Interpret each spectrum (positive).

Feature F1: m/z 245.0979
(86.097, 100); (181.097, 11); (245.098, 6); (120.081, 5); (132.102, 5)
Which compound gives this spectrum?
Low-mass fragments fit 86.097 C5H12N+. Ranked ion formulas (unconfirmed): C6H17N2O8+ 0.09. RT 392 s.

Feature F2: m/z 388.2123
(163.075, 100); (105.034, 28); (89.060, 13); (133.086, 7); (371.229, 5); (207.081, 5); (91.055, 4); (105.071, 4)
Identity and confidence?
Tentative composition C22H30NO5+. RT 400 s.

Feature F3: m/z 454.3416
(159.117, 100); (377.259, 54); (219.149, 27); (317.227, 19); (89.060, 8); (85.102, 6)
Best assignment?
Low-mass fragments fit 159.117 C12H15+, 89.060 C4H9O2+, 85.102 C6H13+. Ranked ion formulas (unconfirmed): C28H44N3O2+ 0.18. RT 400 s.

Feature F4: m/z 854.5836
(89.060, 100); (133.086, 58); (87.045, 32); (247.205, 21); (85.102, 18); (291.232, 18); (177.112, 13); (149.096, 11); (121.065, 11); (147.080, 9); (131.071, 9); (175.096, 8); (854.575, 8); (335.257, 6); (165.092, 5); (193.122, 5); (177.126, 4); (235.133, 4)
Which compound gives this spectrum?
[M+NH4]+ of C43H80O15; a weak lead is CCCCCCCCCc1ccc(OCCOCCOCCOCCOCCOCCOCCOCCOCCOCCOCCOCCOCCOCCO)cc1 or something close to it. RT 401 s.
Chance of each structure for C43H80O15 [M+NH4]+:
  CCCCCCCCCc1ccc(OCCOCCOCCOCCOCCOCCOCCOCCOCCOCCOCCOCCOCCOCCO)cc1: 33%
  CCC(C)CCC(CC)c1ccc(OCCOCCOCCOCCOCCOCCOCCOCCOCCOCCOCCOCCOCCOCCO)cc1: 6%
  CCCCCCC(C)(C)c1ccc(OCCOCCOCCOCCOCCOCCOCCOCCOCCOCCOCCOCCOCCOCCO)cc1: 4%
  none of these: 57%

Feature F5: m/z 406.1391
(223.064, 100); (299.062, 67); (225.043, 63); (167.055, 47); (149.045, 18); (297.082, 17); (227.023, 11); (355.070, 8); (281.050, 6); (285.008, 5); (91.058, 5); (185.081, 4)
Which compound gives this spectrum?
Likely siloxane background ion. RT 401 s.

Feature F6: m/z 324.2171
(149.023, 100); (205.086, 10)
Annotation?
[M+NH4]+ of C18H26O4; a weak lead is 2-O-(3-methylbutyl) 1-O-pentyl benzene-1,2-dicarboxylate, CCCCCOC(=O)c1ccccc1C(=O)OCCC(C)C or something close to it. Likely class: Benzene and substituted derivatives. RT 403 s.

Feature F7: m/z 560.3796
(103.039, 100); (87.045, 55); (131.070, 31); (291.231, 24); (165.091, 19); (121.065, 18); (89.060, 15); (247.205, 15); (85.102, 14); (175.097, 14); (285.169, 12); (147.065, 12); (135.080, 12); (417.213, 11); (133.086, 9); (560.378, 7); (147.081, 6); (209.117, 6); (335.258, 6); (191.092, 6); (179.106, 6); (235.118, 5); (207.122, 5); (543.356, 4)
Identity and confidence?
[M+NH4]+ of C29H50O9; a weak lead is CCCCCCCCCc1ccc(OCCOCCOCCOCCOCCOCCOCC(=O)O)cc1 or something close to it. RT 404 s.
Chance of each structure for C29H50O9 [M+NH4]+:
  CCCCCCCCCc1ccc(OCCOCCOCCOCCOCCOCCOCC(=O)O)cc1: 36%
  CCC(C)CCC(CC)c1ccc(OCCOCCOCCOCCOCCOCCOCC(=O)O)cc1: 8%
  none of these: 56%

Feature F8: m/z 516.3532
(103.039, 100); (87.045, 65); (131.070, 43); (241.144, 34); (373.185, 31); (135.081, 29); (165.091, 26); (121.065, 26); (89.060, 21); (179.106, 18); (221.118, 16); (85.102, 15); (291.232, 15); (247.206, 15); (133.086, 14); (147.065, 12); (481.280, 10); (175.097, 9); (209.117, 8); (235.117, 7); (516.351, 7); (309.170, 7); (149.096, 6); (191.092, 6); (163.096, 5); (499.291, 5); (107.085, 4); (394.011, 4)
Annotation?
[M+NH4]+ of C27H46O8; a weak lead is CCCCCCCCCc1ccc(OCCOCCOCCOCCOCCOCC(=O)O)cc1 or something close to it. RT 405 s.
Chance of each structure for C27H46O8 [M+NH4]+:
  CCCCCCCCCc1ccc(OCCOCCOCCOCCOCCOCC(=O)O)cc1: 42%
  CCC(C)CCC(CC)c1ccc(OCCOCCOCCOCCOCCOCC(=O)O)cc1: 8%
  none of these: 50%

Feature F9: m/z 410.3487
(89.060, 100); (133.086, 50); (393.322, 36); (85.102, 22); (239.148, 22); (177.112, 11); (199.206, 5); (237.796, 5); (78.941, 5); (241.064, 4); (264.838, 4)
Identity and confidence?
Neutral losses: NH3 to 393.322. [M+NH4]+ of C21H44O6; a weak lead is 2-[2-[2-[2-(2-undecoxyethoxy)ethoxy]ethoxy]ethoxy]ethanol, CCCCCCCCCCCOCCOCCOCCOCCOCCO or something close to it. Likely class: Organooxygen compounds. RT 405 s.
Chance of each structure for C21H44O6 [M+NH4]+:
  2-[2-[2-[2-(2-undecoxyethoxy)ethoxy]ethoxy]ethoxy]ethanol, CCCCCCCCCCCOCCOCCOCCOCCOCCO: 66%
  CC(C)CCCCCCCCOCCOCCOCCOCCOCCO: 5%
  none of these: 29%

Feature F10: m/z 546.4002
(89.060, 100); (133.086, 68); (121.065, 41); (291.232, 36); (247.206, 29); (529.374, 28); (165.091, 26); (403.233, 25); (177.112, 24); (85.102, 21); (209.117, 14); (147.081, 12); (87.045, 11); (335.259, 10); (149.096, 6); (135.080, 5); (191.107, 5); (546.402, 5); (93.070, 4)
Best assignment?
Neutral losses: NH3 to 529.374. [M+NH4]+ of C29H52O8; a weak lead is CCCCCCCCCc1ccc(OCCOCCOCCOCCOCCOCCOCCO)cc1 or something close to it. Likely class: Benzene and substituted derivatives. RT 405 s.
Chance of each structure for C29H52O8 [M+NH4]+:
  CCCCCCCCCc1ccc(OCCOCCOCCOCCOCCOCCOCCO)cc1: 22%
  CCCCCCC(C)(C)c1ccc(OCCOCCOCCOCCOCCOCCOCCO)cc1: 18%
  none of these: 60%

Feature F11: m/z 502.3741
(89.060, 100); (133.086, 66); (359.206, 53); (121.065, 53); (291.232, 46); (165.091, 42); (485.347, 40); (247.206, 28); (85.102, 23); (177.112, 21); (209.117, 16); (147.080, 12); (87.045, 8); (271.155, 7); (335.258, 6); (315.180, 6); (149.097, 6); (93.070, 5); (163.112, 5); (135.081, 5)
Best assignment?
Neutral losses: NH3 to 485.347. [M+NH4]+ of C27H48O7; a weak lead is CCCCCCCCCc1ccc(OCCOCCOCCOCCOCCOCCO)cc1 or something close to it. Likely class: Benzene and substituted derivatives. RT 406 s.
Chance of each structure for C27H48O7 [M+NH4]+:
  CCCCCCC(C)(C)c1ccc(OCCOCCOCCOCCOCCOCCO)cc1: 21%
  CCCCCCCCCc1ccc(OCCOCCOCCOCCOCCOCCO)cc1: 14%
  none of these: 65%

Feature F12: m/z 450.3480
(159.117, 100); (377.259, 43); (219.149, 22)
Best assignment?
Tentative composition C29H44N3O+. RT 406 s.

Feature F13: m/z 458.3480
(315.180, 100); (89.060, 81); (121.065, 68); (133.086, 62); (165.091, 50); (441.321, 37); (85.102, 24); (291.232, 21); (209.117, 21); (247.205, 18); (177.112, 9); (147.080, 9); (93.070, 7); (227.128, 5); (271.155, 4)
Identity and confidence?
Neutral losses: NH3 to 441.321. [M+NH4]+ of C25H44O6; a weak lead is CCCCCCCCCc1ccc(OCCOCCOCCOCCOCCO)cc1 or something close to it. RT 406 s.
Chance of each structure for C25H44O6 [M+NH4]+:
  CCCCCCC(C)(C)c1ccc(OCCOCCOCCOCCOCCO)cc1: 28%
  CCCCCCCCCc1ccc(OCCOCCOCCOCCOCCO)cc1: 14%
  none of these: 58%

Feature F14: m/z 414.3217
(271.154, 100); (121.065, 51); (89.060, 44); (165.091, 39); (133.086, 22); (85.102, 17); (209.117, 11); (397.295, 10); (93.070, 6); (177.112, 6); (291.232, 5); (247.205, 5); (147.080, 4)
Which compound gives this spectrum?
Neutral losses: NH3 to 397.295. Ion C23H44NO5+, likely [M+NH4]+ of C23H40O5; structure open. RT 406 s.
Chance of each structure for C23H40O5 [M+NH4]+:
  CCCCCCC(C)(C)c1ccc(OCCOCCOCCOCCO)cc1: 30%
  none of these: 70%

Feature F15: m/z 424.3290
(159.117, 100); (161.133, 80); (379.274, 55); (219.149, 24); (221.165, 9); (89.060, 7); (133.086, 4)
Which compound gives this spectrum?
Low-mass fragments fit 161.133 C12H17+, 159.117 C12H15+, 89.060 C4H9O2+. RT 409 s.

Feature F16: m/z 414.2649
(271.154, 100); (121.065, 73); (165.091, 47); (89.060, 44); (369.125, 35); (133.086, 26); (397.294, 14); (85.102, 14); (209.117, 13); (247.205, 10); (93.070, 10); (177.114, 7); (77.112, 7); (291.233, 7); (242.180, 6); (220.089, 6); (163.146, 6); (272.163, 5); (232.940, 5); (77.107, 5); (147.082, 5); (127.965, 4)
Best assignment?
Low-mass fragments fit 121.065 C8H9O+, 93.070 C7H9+, 89.060 C4H9O2+, 85.102 C6H13+. RT 409 s.

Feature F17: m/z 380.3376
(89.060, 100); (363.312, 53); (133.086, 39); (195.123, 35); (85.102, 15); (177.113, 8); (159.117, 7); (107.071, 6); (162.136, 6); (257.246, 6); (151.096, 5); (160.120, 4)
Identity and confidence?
Neutral losses: NH3 to 363.312. [M+NH4]+ of C20H42O5; probably 3,6,9,12-Tetraoxatetracosan-1-ol, CCCCCCCCCCCCOCCOCCOCCOCCO or a near isomer. Likely class: Organooxygen compounds. RT 413 s.
Chance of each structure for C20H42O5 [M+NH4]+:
  3,6,9,12-Tetraoxatetracosan-1-ol, CCCCCCCCCCCCOCCOCCOCCOCCO: 82%
  2-[2-[2-[2-(3-methylundecoxy)ethoxy]ethoxy]ethoxy]ethanol, CCCCCCCCC(C)CCOCCOCCOCCOCCO: 6%
  none of these: 12%

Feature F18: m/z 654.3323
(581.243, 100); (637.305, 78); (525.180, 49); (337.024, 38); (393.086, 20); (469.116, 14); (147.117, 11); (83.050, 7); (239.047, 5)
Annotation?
Neutral losses: NH3 to 637.305. [M+NH4]+ of C33H50O8P2; best candidate, uncertain: CC(C)(C)c1ccc(OP2(=O)OCC3(CO2)COP(=O)(Oc2ccc(C(C)(C)C)cc2C(C)(C)C)OC3)c(C(C)(C)C)c1. Likely class: Organic phosphoric acids and derivatives. RT 419 s.
Chance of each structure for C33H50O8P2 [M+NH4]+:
  CC(C)(C)c1ccc(OP2(=O)OCC3(CO2)COP(=O)(Oc2ccc(C(C)(C)C)cc2C(C)(C)C)OC3)c(C(C)(C)C)c1: 66%
  none of these: 34%

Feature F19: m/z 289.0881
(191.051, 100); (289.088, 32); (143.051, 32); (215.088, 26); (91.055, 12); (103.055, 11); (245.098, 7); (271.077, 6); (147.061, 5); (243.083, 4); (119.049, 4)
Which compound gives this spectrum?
Neutral losses: C2H2O3 to 215.088. Low-mass fragments fit 103.055 C8H7+, 91.055 C7H7+. RT 425 s.

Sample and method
Species: Alteromonas
Acquired on: Q Exactive
Medium: iron-free medium
Method: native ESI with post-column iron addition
Extract: PPL SPE, acidified to pH 2
Genotype: wild type
Data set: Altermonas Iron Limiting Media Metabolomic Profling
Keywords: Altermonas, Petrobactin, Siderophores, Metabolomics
